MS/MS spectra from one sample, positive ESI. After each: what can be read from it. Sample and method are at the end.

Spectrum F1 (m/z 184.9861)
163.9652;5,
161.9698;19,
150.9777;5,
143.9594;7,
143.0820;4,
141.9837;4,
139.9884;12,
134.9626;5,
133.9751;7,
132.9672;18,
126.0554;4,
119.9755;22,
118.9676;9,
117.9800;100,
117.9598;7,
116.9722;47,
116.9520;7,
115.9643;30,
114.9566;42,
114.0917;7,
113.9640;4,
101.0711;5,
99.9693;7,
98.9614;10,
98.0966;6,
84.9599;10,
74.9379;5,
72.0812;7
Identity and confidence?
Likely inorganic or metal-containing ion. This scan alone may not settle the call. Elutes at 359 s.

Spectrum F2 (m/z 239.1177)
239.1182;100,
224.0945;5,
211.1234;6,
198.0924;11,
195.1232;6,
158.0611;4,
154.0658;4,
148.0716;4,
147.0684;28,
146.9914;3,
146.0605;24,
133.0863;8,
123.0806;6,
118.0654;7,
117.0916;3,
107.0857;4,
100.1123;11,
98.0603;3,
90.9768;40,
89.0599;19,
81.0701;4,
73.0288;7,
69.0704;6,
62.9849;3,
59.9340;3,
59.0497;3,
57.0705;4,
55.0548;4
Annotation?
Ion formula probably C15H15N2O+. This spectrum alone may not be enough to confirm it. Elutes at 361 s.
Peaks: m/z 55.0548 C4H7+ | m/z 57.0705 C4H9+ | m/z 59.0497 C3H7O+ | m/z 69.0704 C5H9+ | m/z 81.0701 C6H9+ | m/z 98.0603 C5H8NO+ | m/z 107.0857 C8H11+ | m/z 118.0654 C8H8N+ | m/z 123.0806 C8H11O+ | m/z 146.0605 C9H8NO+ (loss of C6H7N) | m/z 147.0684 C9H9NO+• | m/z 154.0658 C11H8N+ (loss of C4H7NO) | m/z 158.0611 C10H8NO+ (loss of C5H7N) | m/z 198.0924 C13H12NO+ (loss of C2H3N) | m/z 211.1234 C14H15N2+ (loss of CO) | m/z 224.0945 C14H12N2O+• | m/z 239.1182 C15H15N2O+ precursor

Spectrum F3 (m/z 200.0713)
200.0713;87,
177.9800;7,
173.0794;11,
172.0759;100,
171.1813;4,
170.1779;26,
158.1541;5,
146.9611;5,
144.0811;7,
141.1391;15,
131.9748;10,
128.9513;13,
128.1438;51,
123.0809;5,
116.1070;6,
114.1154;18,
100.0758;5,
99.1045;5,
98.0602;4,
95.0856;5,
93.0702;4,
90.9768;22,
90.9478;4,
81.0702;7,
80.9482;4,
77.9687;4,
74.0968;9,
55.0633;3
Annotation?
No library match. Formula: undetermined. Mass differences fit CO to 172.0759. Low-mass fragments fit 144.0811 C10H10N+, 123.0809 C8H11O+. Elutes at 362 s.

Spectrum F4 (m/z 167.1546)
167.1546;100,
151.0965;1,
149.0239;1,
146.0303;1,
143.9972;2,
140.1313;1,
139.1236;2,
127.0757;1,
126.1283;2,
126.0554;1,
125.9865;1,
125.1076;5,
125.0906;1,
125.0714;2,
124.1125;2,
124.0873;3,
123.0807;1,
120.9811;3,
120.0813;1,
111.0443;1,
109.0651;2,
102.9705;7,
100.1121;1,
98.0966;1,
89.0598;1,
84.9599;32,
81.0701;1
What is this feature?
Ion formula probably C10H19N2+. This spectrum alone may not be enough to confirm it. Elutes at 362 s.

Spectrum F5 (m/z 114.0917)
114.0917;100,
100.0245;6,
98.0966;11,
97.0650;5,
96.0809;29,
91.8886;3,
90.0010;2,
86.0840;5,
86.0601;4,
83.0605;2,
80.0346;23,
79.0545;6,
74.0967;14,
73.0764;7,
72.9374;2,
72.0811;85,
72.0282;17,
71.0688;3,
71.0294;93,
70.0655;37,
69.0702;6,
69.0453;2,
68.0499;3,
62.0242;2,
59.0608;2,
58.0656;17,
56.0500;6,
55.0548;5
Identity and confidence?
The ion is C6H12NO+. Elutes at 363 s.
Peaks: m/z 55.0548 C4H7+ (loss of C2H5NO) | m/z 56.0500 C3H6N+ (loss of C3H6O) | m/z 58.0656 C3H8N+ (loss of C3H4O) | m/z 69.0702 C5H9+ (loss of CH3NO) | m/z 70.0655 C4H8N+ (loss of C2H4O) | m/z 72.0811 C4H10N+ (loss of C2H2O) | m/z 79.0545 C6H7+ (loss of H2O + NH3) | m/z 86.0601 C4H8NO+ (loss of C2H4) | m/z 96.0809 C6H10N+ (loss of H2O) | m/z 97.0650 C6H9O+ (loss of NH3) | m/z 114.0917 C6H12NO+ precursor

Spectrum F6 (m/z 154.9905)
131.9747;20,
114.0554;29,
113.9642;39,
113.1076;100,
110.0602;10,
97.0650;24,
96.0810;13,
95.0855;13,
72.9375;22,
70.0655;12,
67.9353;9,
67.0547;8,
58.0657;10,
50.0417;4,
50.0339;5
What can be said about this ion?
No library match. Formula: undetermined. Elutes at 364 s.

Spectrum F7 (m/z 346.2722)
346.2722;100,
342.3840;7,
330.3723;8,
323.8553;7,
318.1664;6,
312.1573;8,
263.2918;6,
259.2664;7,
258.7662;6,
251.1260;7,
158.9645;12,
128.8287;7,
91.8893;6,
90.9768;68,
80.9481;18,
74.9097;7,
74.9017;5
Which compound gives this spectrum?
The ion is C20H37NNaO2+. This ion alone may not settle the call. Elutes at 365 s.

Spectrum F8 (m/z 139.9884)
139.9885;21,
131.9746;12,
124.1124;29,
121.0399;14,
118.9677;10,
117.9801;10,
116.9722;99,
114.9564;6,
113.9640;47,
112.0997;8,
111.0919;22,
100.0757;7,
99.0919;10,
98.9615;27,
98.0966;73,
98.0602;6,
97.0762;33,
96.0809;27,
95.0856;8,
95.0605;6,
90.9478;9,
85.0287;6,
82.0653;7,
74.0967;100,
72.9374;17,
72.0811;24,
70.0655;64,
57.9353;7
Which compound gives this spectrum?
Likely inorganic or metal-containing ion. This scan alone may not settle the call. Elutes at 368 s.

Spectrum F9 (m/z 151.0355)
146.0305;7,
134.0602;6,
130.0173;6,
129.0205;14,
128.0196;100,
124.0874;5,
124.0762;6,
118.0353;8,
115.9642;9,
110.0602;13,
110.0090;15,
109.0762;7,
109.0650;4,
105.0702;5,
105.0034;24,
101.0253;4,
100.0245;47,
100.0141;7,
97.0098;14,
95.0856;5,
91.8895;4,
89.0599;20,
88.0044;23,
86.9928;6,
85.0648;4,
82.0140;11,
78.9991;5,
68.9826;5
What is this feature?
Reads as magnesium adduct ion (MgC5H7N2O2+). This scan alone may not settle the call. Elutes at 370 s.

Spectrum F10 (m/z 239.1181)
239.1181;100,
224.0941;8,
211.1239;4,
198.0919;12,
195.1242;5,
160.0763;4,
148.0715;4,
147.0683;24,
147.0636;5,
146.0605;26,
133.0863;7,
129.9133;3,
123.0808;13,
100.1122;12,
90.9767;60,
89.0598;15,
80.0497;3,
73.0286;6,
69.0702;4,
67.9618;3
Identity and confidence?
Ion formula probably C15H15N2O+. This spectrum alone may not be enough to confirm it. Elutes at 372 s.

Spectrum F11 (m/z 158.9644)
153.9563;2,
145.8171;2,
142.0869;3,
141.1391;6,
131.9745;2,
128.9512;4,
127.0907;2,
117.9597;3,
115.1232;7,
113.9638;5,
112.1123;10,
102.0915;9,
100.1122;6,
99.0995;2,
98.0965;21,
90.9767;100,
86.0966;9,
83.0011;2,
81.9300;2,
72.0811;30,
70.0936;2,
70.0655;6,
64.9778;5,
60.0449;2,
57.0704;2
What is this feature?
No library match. Formula: undetermined. Elutes at 373 s.

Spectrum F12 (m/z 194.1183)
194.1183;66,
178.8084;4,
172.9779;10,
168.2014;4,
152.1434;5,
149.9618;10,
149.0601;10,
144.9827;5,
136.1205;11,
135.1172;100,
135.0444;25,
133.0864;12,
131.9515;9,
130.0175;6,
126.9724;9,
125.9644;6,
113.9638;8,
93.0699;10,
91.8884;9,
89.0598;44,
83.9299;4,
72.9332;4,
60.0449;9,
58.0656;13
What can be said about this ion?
Ion formula probably C11H16NO2+. Elutes at 375 s.
Structure candidates, most likely first: (3-carboxyphenyl)methyl-trimethylazanium, C[N+](C)(C)Cc1cccc(C(=O)O)c1 as [M]+: 30% | (4-carboxyphenyl)methyl-trimethylazanium, C[N+](C)(C)Cc1ccc(C(=O)O)cc1 as [M]+: 17% | 1,3-Benzodioxolylbutanamine, CCC(N)Cc1ccc2c(c1)OCO2 as [M+H]+: 7% | something else: 46%
Peaks: m/z 58.0656 C3H8N+ | m/z 60.0449 C2H6NO+ | m/z 93.0699 C7H9+ | m/z 135.0444 C8H7O2+ (loss of C3H9N) | m/z 135.1172 C10H15+ (loss of CHNO2) | m/z 149.0601 C9H9O2+ (loss of C2H7N) | m/z 194.1183 C11H16NO2+ precursor

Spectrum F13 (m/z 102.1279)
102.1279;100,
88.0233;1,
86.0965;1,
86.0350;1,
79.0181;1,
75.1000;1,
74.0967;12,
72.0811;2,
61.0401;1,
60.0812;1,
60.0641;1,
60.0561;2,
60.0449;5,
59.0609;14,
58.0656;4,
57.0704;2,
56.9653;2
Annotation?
The ion is C6H16N+. Elutes at 378 s.

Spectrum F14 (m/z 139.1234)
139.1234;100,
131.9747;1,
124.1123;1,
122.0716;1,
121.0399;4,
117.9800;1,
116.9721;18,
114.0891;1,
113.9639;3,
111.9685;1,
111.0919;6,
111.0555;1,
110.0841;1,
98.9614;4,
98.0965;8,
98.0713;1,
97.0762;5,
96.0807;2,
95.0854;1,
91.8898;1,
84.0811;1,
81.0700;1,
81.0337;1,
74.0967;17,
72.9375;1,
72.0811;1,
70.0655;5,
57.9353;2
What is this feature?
Ion formula probably C8H15N2+. This scan alone may not settle the call. Elutes at 379 s.
Peaks: m/z 70.0655 C4H8N+ (loss of C4H7N) | m/z 72.0811 C4H10N+ (loss of C4H5N) | m/z 74.0967 C4H12N+ (loss of C4H3N) | m/z 81.0700 C6H9+ (loss of C2H6N2) | m/z 84.0811 C5H10N+ (loss of C3H5N) | m/z 95.0854 C7H11+ (loss of CH4N2) | m/z 96.0807 C6H10N+ (loss of C2H5N) | m/z 97.0762 C5H9N2+ (loss of C3H6) | m/z 98.0965 C6H12N+ (loss of C2H3N) | m/z 111.0919 C6H11N2+ (loss of C2H4) | m/z 139.1234 C8H15N2+ precursor

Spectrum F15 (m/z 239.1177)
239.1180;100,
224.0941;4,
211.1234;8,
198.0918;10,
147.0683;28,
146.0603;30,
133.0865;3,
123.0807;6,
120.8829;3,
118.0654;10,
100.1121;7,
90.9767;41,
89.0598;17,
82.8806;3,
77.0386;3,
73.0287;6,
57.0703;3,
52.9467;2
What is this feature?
Ion formula probably C15H15N2O+. This spectrum alone may not be enough to confirm it. Elutes at 382 s.
Peaks: m/z 57.0703 C4H9+ | m/z 77.0386 C6H5+ | m/z 118.0654 C8H8N+ | m/z 123.0807 C8H11O+ | m/z 146.0603 C9H8NO+ (loss of C6H7N) | m/z 147.0683 C9H9NO+• | m/z 198.0918 C13H12NO+ (loss of C2H3N) | m/z 211.1234 C14H15N2+ (loss of CO) | m/z 239.1180 C15H15N2O+ precursor

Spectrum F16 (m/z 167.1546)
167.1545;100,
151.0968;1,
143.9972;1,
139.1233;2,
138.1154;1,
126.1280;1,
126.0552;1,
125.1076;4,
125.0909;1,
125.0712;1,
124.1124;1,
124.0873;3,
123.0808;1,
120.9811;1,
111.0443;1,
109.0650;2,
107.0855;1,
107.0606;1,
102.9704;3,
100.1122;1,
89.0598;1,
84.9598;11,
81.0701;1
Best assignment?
Ion formula probably C10H19N2+. This spectrum alone may not be enough to confirm it. Elutes at 383 s.

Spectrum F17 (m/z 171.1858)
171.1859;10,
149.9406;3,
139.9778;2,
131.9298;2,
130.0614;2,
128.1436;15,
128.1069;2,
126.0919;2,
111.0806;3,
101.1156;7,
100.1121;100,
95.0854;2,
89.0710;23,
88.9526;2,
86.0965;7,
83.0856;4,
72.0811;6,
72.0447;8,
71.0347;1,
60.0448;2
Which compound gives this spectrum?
Likely formula C10H22N2 ([M+H]+, ion C10H23N2+). Elutes at 383 s.
Peaks: m/z 72.0811 C4H10N+ (loss of C6H13N) | m/z 83.0856 C6H11+ (loss of C4H12N2) | m/z 86.0965 C5H12N+ (loss of C5H11N) | m/z 100.1121 C6H14N+ (loss of C4H9N) | m/z 128.1436 C8H18N+ (loss of C2H5N) | m/z 171.1859 C10H23N2+ precursor

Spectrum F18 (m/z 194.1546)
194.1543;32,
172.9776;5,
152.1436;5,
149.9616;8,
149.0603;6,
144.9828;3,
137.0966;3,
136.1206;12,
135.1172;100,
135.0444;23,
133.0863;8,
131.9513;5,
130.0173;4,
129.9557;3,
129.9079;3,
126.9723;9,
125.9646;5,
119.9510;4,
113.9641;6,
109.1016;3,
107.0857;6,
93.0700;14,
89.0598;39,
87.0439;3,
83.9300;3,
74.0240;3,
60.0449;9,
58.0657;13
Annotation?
Ion formula probably C12H20NO+. This spectrum alone may not be enough to confirm it. Elutes at 383 s.
Peaks: m/z 58.0657 C3H8N+ | m/z 60.0449 C2H6NO+ | m/z 93.0700 C7H9+ | m/z 107.0857 C8H11+ (loss of C4H9NO) | m/z 135.1172 C10H15+ (loss of C2H5NO) | m/z 152.1436 C10H18N+ (loss of C2H2O) | m/z 194.1543 C12H20NO+ precursor

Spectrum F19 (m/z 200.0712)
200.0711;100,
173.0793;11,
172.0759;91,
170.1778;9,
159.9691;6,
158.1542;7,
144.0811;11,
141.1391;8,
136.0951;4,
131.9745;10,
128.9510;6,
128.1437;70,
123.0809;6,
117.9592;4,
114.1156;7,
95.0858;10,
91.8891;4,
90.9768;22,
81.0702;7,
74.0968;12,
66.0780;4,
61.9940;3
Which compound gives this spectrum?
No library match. Formula: undetermined. Mass differences fit CO to 172.0759. Low-mass fragments fit 144.0811 C10H10N+, 123.0809 C8H11O+. Elutes at 384 s.

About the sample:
Sample origin: Homo sapiens
Mass spectrometer: Q Exactive
Preparation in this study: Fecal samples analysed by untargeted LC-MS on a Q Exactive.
Material: feces
Clinical group: inflammatory bowel disease
Dataset: IBD Stool Samples Metabolomics
